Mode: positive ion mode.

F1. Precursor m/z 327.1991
mass=89.0581 | ab=8 | label=C4H9O2+ / mass=103.0387 | ab=61 | label=C4H7O3+ / mass=119.0657 | ab=10 / mass=133.0852 | ab=75 | label=C6H13O3+ loss of C8H18O5 / mass=177.1189 | ab=10 / mass=265.1376 | ab=6 / mass=283.1781 | ab=13 / mass=284.1857 | ab=7 / mass=311.1281 | ab=8 / mass=327.2021 | ab=100 | label=C14H31O8+ precursor
Interpretation: Tentatively heptaethylene glycol, OCCOCCOCCOCCOCCOCCOCCO (C14H30O8, [M+H]+). Class: Organooxygen compounds. Confidence 0.62. tR 5.4 min.
Possible structures for C14H30O8 [M+H]+ (probability): heptaethylene glycol, OCCOCCOCCOCCOCCOCCOCCO, p=0.62; COCCOCOCCOCCOCCOCOCCOC, p=0.05; CCOC(O)COCCOCCOCCOCCOCCO, p=0.04; something else, p=0.29

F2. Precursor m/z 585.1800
mass=114.0494 | ab=18 / mass=132.0620 | ab=11 / mass=293.0972 | ab=100 | label=C10H17N2O8+ / mass=294.1005 | ab=25
Interpretation: Best ion formula, uncertain: C20H33N4O16+. A better scan would help confirm this. Confidence 0.87. tR 2.7 min.

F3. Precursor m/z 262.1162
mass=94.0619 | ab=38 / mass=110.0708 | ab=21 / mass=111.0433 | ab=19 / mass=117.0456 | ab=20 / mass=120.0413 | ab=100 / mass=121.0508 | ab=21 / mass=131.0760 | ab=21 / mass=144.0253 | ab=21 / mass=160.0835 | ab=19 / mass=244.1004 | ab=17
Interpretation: Best ion formula, uncertain: C13H16N3O3+. A better scan would help confirm this. tR 4.8 min.

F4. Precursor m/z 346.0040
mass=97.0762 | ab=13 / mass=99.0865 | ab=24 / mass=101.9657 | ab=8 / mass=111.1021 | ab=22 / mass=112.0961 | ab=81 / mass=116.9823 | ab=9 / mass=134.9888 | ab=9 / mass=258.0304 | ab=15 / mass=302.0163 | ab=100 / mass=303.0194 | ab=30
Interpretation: Neutral losses: CO2 to 302.0163. Fragments with one fitting formula: 97.0762 C5H9N2+. tR 3.4 min.

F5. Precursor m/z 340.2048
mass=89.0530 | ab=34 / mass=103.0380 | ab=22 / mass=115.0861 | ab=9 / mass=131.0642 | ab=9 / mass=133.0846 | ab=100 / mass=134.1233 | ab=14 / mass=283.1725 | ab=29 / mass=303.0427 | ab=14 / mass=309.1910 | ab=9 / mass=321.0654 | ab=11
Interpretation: Fragments with one fitting formula: 115.0861 C5H11N2O+, 103.0380 C4H7O3+. tR 6.3 min.

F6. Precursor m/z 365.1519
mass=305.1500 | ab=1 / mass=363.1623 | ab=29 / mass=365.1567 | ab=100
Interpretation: Best ion formula, uncertain: C14H30KO8+. This ion alone may not settle the call. tR 5.4 min.

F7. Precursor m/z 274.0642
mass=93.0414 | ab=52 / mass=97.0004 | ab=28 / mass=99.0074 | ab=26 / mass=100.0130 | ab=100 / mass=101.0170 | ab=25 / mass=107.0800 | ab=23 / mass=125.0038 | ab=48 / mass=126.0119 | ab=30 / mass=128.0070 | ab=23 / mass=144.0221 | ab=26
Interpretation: Neutral losses: C6H10O4 to 128.0070. Fragments with one fitting formula: 107.0800 C3H11N2O2+. Tentative formulas, best first: C10H13FN3O3S+ (76% of fragment height). tR 4.9 min.

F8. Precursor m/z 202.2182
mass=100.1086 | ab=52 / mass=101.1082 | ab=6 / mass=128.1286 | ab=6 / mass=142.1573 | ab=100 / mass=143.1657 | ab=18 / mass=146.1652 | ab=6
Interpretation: No annotation. tR 6.9 min.

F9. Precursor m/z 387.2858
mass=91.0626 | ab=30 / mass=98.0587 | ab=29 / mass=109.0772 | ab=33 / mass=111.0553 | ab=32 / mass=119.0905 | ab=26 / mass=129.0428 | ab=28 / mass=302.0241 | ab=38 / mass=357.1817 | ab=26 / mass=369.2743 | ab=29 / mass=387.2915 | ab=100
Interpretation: Neutral losses: H2O to 369.2743. Fragments with one fitting formula: 111.0553 C5H7N2O+. tR 1.9 min.

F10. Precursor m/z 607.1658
mass=315.0797 | ab=100 / mass=316.0788 | ab=13 / mass=346.0105 | ab=10 | label=C8H9N3NaO11+
Interpretation: Likely EDTA, O=C(O)CN(CCN(CC(=O)O)CC(=O)O)CC(=O)O (C10H16N2O8, [2M+Na]+). This ion alone may not settle the call. Confidence 0.88. tR 2.2 min.

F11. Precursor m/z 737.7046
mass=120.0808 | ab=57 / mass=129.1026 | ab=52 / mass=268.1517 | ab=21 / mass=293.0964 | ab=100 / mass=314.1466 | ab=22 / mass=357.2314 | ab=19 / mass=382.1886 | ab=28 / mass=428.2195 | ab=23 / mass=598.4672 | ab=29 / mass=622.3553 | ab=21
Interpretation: Fragments with one fitting formula: 129.1026 C6H13N2O+, 120.0808 C8H10N+. Possible markers: 120.0808 (phenylalanine immonium). tR 7.4 min.

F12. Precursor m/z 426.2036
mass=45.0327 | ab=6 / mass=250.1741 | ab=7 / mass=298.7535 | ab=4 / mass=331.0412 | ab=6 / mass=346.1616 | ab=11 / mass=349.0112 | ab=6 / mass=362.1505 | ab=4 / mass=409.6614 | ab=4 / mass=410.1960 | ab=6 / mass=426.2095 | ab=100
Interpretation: Neutral losses: C6H8O6 to 250.1741. Fragments with one fitting formula: 45.0327 C2H5O+. tR 4.6 min.

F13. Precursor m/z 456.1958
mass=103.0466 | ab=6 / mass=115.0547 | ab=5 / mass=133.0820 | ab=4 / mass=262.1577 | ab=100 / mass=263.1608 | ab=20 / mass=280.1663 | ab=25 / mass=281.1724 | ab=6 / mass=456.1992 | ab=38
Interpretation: Neutral losses: C6H8O6 to 280.1663. Fragments with one fitting formula: 115.0547 C9H7+. tR 6.1 min.

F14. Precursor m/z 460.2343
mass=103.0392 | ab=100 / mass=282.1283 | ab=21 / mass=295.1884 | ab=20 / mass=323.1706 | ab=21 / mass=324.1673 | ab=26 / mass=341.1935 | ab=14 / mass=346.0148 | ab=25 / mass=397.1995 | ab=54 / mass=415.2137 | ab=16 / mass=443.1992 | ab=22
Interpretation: Neutral losses: CH3NO to 415.2137. Fragments with one fitting formula: 103.0392 C4H7O3+. tR 6.8 min.

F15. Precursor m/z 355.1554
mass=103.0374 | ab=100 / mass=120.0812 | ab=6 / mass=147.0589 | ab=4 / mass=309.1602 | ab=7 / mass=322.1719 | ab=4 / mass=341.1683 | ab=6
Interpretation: Fragments with one fitting formula: 120.0812 C8H10N+, 103.0374 C4H7O3+. tR 5.6 min.

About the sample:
Sample origin: Homo sapiens
MS platform: micrOTOF-Q II
Study design: Metabolomics and lipidomics of cells infected with SARS-CoV-2 to find biomarkers of the inflammatory condition.
Method: HPLC-MS, micrOTOF-Q II
Data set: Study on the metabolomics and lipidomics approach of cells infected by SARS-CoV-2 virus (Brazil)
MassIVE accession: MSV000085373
